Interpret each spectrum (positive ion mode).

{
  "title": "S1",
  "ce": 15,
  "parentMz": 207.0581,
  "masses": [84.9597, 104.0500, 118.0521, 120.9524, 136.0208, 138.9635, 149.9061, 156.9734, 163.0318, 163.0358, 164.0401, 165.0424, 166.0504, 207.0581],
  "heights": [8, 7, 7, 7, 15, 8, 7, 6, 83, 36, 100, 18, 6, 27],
  "ann": ["", "C7H6N+", "", "", "C7H6NS+ (C3H5NO lost)", "", "", "", "C8H7N2S+ (C2H4O lost)", "", "C8H8N2S+•", "", "", "C10H11N2OS+ (precursor)"]
}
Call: Tentative composition C10H11N2OS+. Confidence 0.58. RT = 2.6 min

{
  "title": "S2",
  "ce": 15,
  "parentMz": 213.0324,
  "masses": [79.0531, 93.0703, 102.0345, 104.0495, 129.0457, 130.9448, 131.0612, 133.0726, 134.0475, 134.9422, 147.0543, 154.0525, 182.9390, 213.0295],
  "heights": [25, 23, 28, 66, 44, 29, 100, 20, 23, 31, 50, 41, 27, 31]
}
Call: Tentative composition C8H9N2O3S+. RT = 2.6 min

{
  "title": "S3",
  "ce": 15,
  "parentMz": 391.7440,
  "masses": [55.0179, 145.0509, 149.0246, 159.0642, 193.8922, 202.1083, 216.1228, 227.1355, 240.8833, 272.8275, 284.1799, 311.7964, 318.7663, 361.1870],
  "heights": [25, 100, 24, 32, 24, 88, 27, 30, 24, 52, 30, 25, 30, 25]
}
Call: No annotation. The spectrum may be mixed. RT = 3.2 min

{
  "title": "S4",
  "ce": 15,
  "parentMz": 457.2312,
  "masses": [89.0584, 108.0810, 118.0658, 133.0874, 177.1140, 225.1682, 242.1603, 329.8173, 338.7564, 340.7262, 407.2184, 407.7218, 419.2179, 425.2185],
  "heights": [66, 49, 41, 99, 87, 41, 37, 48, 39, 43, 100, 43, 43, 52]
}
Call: Not annotated. The spectrum may be mixed. RT = 6.0 min

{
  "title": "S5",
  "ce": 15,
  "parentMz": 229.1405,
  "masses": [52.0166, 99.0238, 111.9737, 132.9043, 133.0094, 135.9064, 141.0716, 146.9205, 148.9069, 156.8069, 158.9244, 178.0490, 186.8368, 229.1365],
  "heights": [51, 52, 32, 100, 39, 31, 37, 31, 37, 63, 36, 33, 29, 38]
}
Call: Unknown. RT = 3.3 min

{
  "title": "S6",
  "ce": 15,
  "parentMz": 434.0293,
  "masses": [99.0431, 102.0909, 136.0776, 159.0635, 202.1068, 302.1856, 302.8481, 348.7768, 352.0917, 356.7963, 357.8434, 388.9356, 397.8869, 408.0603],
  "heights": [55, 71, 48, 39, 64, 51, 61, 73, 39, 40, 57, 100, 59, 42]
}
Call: Likely multiply charged ion. Another ion of the same compound would help confirm this. Confidence 0.90. The spectrum may be mixed. RT = 2.3 min

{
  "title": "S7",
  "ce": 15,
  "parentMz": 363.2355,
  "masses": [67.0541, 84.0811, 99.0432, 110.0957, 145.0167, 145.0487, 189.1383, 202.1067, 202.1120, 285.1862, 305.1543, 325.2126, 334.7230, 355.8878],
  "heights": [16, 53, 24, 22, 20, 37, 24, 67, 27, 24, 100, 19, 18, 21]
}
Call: No confident match or formula. The spectrum may be mixed. RT = 2.3 min

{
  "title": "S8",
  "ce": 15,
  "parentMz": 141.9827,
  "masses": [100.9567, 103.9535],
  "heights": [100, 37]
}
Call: Likely inorganic or metal-containing ion. Confidence 0.80. The spectrum may be mixed. RT = 4.1 min

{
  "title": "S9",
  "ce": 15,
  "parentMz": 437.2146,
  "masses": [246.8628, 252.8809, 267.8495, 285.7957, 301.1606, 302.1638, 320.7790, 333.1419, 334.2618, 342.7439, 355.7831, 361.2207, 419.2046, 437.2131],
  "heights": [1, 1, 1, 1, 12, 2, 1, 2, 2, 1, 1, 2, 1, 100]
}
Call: Mass differences fit H2O to 419.2046. Tentative formulas, best first: C25H27F2N4O+ 0.79; C18H33N2O10+ 0.08. Top candidate: [M+H]+ of C25H26F2N4O. Under C25H27F2N4O+: peaks explained: 419.2046 C25H25F2N4+, 333.1419 C21H18FN2O+, 301.1606 C22H21O+. RT = 3.6 min

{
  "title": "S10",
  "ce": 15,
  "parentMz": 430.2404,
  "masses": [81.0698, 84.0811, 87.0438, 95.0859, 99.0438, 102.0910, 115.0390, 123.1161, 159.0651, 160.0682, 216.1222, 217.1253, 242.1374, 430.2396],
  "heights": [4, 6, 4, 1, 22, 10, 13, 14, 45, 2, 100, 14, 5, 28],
  "ann": ["", "C5H10N+ tetrahydropyridinium (piperidine type)", "", "", "C5H7O2+", "C5H12NO+", "C5H7O3+ from *C(=O)CCC(=O)OC", "C9H15+", "C7H11O4+ from *CCOC(=O)CCC(=O)OC", "", "C10H18NO4+", "", "C12H20NO4+", "C21H36NO8+ (precursor)"]
}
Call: [M+H]+ of C21H35NO8, probably COC(=O)CCC(=O)OCCN1C(C)(C)CC(OC(=O)CCC(=O)OC)CC1(C)C. Confidence 0.78. RT = 3.3 min.
Ranked candidates for C21H35NO8 [M+H]+: 0.78 COC(=O)CCC(=O)OCCN1C(C)(C)CC(OC(=O)CCC(=O)OC)CC1(C)C; 0.22 none of these

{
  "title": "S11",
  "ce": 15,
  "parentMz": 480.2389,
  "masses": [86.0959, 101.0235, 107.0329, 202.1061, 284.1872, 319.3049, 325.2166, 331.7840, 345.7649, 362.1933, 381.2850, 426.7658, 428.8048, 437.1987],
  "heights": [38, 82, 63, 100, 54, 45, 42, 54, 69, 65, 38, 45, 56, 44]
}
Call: Unassigned. RT = 6.0 min

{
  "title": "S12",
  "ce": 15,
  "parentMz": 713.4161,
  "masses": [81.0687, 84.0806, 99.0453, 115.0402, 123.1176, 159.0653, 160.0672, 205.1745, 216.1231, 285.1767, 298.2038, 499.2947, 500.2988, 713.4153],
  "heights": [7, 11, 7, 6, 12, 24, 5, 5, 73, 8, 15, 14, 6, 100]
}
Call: Unassigned. RT = 3.1 min

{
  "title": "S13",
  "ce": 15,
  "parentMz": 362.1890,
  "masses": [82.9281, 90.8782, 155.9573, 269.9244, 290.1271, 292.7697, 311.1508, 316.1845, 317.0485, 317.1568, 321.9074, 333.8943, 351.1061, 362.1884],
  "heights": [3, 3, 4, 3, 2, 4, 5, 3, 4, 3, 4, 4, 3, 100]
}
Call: Likely multiply charged ion. Another ion of the same compound would help confirm this. Confidence 0.90. RT = 3.9 min

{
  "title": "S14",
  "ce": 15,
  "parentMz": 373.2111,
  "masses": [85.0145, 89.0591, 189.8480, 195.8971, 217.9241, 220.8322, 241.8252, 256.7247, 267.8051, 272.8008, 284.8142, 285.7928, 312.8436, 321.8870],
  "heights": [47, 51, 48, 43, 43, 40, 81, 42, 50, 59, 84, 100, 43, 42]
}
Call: Likely multiply charged ion. Another ion of the same compound would help confirm this. Confidence 0.90. RT = 4.3 min

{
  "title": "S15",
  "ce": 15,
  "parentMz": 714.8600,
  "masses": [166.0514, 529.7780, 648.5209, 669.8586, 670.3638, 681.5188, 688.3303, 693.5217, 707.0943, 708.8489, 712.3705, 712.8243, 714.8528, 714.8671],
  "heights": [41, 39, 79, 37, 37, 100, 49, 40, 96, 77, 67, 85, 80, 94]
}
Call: Likely multiply charged ion. Another ion of the same compound would help confirm this. Confidence 0.90. The spectrum may be mixed. RT = 5.9 min

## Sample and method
Mass spectrometer: Waters SYNAPT G2-S
